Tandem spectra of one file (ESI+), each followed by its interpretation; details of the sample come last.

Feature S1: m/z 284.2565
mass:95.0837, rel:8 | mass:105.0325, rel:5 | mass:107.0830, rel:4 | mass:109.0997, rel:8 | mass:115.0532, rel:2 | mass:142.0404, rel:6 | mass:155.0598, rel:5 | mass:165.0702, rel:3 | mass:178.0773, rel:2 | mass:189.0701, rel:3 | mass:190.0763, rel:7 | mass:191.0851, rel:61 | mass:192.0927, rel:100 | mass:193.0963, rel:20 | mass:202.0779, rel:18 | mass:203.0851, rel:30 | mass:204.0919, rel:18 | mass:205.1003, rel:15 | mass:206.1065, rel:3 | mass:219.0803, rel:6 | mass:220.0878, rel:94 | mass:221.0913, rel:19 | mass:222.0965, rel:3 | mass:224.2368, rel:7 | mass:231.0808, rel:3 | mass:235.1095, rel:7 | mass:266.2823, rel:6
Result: Tentative composition C17H34NO2+. This scan alone may not settle the call. Much of the strong signal is not assigned to this ion. Retention 622 s.

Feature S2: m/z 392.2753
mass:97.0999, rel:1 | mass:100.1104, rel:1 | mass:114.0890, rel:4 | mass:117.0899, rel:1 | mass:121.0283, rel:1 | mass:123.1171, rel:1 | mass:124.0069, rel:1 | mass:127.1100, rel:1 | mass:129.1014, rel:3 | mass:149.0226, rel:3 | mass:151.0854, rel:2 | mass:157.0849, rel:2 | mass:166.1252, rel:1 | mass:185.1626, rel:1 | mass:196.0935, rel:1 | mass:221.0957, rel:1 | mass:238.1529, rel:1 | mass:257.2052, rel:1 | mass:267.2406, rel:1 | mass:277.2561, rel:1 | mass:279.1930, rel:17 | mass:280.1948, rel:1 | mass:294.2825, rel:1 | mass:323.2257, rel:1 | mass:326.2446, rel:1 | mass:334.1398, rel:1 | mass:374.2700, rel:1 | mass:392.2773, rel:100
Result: C21H39NNaO4+; most likely C21H39NO4 as [M+Na]+. No structure assigned. Class: Carboxylic acids and derivatives. Another ion of the same compound would help confirm this. (p = 0.75). Retention 627 s.

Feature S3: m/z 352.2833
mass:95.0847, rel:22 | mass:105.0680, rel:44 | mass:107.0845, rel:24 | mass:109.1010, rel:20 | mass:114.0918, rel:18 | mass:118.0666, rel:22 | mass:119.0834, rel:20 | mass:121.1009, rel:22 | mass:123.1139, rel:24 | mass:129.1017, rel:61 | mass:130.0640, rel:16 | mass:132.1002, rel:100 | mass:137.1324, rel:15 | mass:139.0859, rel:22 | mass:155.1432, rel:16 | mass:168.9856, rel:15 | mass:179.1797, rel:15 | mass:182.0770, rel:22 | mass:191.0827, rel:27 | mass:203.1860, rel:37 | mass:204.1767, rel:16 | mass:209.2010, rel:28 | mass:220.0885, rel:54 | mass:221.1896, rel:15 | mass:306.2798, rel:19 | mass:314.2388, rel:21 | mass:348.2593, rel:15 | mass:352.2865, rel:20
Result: Composition C21H38NO3+; not identified further. Retention 629 s.

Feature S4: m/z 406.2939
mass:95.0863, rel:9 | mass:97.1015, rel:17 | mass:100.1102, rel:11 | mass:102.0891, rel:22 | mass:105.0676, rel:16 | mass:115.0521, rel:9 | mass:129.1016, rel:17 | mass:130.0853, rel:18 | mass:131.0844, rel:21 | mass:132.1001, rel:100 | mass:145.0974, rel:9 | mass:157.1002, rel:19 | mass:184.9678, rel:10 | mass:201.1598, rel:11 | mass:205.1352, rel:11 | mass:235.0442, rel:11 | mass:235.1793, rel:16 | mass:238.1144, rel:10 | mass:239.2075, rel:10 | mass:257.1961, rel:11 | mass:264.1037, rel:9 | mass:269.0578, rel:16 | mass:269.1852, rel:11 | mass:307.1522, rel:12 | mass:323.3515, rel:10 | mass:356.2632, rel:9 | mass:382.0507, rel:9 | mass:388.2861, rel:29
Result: Tentative composition C24H40NO4+. (p = 0.83). Retention 630 s.

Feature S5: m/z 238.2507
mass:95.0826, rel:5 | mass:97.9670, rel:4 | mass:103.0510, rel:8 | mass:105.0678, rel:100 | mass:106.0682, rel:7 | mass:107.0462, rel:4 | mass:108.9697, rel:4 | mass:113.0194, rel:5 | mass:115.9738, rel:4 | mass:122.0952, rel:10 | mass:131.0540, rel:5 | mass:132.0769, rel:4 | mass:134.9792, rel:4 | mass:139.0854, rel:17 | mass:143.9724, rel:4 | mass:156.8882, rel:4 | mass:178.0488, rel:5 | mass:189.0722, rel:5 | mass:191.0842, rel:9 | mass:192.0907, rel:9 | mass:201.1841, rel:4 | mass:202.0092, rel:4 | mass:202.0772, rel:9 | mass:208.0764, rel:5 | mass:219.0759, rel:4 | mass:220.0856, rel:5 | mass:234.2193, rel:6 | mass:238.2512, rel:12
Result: Tentative composition C16H32N+. This scan alone may not settle the call. Much of the strong signal is not assigned to this ion. Retention 637 s.

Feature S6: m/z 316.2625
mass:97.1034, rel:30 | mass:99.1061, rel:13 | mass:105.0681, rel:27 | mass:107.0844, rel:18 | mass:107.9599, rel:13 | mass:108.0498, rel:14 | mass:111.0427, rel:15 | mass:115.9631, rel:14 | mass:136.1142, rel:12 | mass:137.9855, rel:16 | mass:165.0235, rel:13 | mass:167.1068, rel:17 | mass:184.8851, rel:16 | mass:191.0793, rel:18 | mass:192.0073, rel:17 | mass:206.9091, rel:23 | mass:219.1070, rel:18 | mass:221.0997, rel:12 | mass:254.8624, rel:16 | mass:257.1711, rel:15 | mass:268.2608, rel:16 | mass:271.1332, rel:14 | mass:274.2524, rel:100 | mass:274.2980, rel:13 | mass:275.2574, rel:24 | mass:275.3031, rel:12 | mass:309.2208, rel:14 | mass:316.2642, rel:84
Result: Precursor loses C2H2O to 274.2524. Composition C21H34NO+; not identified further. Another ion of the same compound would help confirm this. Much of the strong signal is not assigned to this ion. Retention 639 s.

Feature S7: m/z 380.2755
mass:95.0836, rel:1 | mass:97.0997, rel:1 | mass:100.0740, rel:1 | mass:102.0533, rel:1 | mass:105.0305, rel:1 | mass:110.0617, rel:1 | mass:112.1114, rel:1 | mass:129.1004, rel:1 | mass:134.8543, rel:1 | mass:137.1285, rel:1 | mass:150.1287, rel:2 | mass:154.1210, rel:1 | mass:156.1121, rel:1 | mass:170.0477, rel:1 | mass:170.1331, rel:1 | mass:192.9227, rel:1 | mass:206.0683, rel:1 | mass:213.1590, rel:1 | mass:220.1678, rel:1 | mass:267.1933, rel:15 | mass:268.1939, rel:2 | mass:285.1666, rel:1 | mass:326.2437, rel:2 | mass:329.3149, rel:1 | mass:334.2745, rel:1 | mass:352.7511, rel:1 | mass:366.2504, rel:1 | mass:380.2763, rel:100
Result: Precursor loses 3 H2O to 326.2437. Tentative composition C20H39NNaO4+. Another ion of the same compound would help confirm this. (p = 0.85). Retention 642 s.

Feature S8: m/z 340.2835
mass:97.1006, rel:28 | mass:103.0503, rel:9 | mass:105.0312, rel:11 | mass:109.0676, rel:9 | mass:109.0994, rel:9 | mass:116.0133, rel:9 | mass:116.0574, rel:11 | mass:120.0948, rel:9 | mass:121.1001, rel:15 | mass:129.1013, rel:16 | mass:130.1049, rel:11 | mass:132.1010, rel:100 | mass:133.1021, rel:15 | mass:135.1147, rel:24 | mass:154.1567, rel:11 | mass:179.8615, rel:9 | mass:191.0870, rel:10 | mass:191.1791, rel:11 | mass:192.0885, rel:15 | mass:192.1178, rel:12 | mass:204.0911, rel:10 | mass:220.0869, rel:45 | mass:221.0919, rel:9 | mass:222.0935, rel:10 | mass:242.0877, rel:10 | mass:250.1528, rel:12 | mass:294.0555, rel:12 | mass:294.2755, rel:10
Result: Precursor loses CH2O2 to 294.2755. Tentative composition C20H38NO3+. (p = 0.85). Retention 642 s.

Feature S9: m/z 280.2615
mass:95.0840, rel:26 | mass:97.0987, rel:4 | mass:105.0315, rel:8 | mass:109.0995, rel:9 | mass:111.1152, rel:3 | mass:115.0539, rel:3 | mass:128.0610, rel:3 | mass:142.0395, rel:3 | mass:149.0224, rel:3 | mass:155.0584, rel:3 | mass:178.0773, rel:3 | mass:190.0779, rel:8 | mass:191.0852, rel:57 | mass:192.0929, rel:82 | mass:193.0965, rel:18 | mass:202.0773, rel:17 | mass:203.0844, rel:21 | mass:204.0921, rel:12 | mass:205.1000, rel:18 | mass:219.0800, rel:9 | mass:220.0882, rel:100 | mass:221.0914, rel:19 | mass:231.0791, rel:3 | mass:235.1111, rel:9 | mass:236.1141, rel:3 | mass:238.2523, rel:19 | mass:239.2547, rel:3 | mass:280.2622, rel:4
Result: Tentative composition C18H34NO+. This scan alone may not settle the call. Much of the strong signal is not assigned to this ion. Retention 648 s.

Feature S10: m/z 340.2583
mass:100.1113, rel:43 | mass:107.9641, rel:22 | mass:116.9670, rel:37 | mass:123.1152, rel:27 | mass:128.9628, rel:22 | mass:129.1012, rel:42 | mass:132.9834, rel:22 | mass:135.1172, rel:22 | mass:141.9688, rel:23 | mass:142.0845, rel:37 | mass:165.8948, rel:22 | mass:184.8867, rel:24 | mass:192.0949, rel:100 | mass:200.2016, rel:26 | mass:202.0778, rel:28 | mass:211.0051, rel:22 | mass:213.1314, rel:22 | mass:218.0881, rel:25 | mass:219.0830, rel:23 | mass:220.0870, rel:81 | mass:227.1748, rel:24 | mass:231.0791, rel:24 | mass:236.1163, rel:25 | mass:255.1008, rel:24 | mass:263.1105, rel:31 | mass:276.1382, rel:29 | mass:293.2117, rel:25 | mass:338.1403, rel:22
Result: By mass alone: 135.1172 C10H15+, 100.1113 C6H14N+. No confident formula. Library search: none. Retention 651 s.

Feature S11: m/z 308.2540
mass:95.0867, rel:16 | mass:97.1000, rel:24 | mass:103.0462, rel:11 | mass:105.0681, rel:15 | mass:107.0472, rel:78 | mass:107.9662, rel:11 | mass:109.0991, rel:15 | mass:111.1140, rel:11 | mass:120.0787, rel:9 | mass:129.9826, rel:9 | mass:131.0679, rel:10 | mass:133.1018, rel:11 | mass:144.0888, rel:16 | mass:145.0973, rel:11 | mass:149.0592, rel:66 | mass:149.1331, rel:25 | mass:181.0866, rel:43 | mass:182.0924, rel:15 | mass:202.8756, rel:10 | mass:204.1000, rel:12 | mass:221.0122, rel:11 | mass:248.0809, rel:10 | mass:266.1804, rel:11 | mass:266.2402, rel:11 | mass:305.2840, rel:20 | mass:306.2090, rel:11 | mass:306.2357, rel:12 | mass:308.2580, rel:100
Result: Precursor loses C2H2O to 266.2402. By mass alone: 111.1140 C8H15+, 97.1000 C7H13+. No confident formula. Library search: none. Retention 653 s.

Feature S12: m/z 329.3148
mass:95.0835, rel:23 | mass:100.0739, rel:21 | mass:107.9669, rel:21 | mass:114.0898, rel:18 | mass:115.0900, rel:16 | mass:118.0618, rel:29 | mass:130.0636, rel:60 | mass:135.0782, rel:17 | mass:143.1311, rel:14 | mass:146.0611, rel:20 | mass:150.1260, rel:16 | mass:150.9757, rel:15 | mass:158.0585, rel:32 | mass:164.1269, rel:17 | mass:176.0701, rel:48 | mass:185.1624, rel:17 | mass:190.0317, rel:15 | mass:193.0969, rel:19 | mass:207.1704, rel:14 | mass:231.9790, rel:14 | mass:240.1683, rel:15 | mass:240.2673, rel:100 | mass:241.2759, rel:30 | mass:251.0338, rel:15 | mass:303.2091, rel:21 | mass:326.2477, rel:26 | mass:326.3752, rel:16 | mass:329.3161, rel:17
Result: Tentative formulas, best first: C19H41N2O2+ 0.13. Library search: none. Retention 671 s.

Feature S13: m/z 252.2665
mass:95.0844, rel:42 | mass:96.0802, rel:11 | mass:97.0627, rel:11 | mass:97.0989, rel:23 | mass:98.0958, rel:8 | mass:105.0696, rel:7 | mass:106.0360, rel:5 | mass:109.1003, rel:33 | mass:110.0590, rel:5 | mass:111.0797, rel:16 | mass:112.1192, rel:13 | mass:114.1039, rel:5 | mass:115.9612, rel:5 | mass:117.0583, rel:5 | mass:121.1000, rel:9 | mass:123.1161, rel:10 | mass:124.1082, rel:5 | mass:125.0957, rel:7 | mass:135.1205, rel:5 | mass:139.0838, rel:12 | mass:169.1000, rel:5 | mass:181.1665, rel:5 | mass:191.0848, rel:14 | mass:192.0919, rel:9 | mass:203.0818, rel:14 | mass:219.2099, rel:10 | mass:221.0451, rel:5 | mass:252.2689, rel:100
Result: Tentative composition C17H34N+. Retention 676 s.

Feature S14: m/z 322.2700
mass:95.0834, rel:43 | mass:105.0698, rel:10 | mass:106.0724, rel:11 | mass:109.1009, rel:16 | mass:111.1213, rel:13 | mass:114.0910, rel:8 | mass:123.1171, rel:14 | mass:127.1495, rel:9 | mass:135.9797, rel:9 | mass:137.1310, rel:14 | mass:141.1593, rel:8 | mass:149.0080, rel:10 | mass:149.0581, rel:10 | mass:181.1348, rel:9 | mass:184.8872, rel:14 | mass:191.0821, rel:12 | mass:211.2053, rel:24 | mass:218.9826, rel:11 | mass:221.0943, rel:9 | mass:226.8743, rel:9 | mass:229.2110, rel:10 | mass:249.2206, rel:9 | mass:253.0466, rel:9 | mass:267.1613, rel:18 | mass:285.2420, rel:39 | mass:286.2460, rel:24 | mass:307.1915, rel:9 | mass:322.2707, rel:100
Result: Precursor loses 2 H2O to 286.2460. Composition C18H37NNaO2+; not identified further. Another ion of the same compound would help confirm this. Retention 683 s.

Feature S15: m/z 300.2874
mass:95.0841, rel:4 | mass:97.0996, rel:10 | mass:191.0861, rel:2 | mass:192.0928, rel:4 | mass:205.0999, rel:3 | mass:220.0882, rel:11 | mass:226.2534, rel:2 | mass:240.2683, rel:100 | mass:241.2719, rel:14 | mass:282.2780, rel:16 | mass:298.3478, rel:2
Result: C18H38NO2+; most likely C18H37NO2 as [M+H]+. No structure assigned. This scan alone may not settle the call. (p = 0.91). Retention 683 s.
Possible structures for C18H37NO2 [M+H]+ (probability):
- N-[(2S,3R)-3-hydroxyhexadecan-2-yl]acetamide, CCCCCCCCCCCCCC(O)C(C)NC(C)=O: 0.20
- N-(16-hydroxyhexadecyl)acetamide, CC(=O)NCCCCCCCCCCCCCCCCO: 0.16
- N-(2-hydroxyhexadecan-6-yl)acetamide, CCCCCCCCCCC(CCCC(C)O)NC(C)=O: 0.03
- something else: 0.61

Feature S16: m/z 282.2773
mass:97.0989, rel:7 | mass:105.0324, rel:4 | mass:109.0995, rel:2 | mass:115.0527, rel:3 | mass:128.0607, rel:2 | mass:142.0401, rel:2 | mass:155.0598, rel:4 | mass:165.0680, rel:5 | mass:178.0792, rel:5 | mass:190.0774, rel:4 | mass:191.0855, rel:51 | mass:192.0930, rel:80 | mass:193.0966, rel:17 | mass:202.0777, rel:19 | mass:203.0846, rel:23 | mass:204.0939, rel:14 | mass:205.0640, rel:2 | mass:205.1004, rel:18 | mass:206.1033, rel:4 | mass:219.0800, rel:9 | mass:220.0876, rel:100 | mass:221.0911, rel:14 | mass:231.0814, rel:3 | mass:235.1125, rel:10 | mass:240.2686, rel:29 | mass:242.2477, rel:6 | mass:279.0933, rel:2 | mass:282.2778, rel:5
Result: Tentative composition C18H36NO+. This scan alone may not settle the call. Much of the strong signal is not assigned to this ion. Retention 686 s.

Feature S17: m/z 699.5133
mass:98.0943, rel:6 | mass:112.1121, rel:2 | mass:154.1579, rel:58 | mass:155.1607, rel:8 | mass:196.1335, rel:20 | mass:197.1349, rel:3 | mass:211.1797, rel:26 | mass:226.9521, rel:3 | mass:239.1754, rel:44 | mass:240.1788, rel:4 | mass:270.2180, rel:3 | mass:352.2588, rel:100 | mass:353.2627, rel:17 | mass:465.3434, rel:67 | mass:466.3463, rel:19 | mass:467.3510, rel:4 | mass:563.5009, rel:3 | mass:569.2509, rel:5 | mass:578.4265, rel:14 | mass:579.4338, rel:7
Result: C39H67N6O5+; most likely C39H66N6O5 as [M+H]+. No structure assigned. Class: Carboxylic acids and derivatives. (p = 0.82). Retention 696 s.

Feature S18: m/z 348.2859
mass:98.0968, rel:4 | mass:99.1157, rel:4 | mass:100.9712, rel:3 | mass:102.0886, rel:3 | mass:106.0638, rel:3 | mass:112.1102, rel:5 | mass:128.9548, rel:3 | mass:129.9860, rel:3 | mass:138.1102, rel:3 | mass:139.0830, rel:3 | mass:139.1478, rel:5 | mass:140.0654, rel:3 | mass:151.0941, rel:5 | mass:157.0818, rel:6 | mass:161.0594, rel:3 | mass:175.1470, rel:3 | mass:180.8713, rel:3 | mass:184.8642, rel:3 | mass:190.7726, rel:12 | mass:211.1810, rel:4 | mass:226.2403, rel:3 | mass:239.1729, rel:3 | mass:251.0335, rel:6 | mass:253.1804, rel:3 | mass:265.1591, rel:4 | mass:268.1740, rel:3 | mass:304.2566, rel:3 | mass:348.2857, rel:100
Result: Tentative composition C22H38NO2+. This scan alone may not settle the call. Retention 701 s.

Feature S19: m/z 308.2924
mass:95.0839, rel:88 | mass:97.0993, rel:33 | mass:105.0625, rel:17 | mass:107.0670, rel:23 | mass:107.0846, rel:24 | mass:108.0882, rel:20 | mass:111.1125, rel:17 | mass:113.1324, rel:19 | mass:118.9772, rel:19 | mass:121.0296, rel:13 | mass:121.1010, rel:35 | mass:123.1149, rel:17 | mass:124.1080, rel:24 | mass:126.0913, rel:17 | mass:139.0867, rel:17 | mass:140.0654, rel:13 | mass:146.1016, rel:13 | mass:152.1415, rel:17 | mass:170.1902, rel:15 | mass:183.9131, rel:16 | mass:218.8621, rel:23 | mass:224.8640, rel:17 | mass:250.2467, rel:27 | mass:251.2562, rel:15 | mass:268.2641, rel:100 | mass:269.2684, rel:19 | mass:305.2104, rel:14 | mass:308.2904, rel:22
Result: Composition C20H38NO+; not identified further. This scan alone may not settle the call. Much of the strong signal is not assigned to this ion. Retention 704 s.

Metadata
Species: Xenorhabdus
Mass spectrometer: impact
Preparation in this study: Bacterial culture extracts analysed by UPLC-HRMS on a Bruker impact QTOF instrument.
Dataset: Xenorhabdus Photorhabdus GoetheUni
Accession: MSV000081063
